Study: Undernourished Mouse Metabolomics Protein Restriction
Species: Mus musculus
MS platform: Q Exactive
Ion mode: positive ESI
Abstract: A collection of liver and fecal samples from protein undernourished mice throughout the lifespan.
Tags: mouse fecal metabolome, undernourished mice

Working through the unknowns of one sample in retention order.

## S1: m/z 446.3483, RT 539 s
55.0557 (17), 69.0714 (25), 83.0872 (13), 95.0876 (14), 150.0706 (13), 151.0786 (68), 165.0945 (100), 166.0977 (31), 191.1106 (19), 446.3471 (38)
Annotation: Tentative composition C24H48NO6+. Possibly formed in the source. Much of the strong signal is not assigned to this ion.

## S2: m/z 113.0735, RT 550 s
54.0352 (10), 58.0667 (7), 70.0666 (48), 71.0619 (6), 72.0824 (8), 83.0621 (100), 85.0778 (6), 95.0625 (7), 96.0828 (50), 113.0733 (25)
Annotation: Mass differences fit CH2O to 83.0621, HNCO to 70.0666.

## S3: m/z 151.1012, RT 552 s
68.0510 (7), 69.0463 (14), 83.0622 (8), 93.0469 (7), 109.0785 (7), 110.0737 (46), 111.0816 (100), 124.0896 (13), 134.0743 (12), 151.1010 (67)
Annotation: Mass differences fit NH3 to 134.0743, HCN to 124.0896.
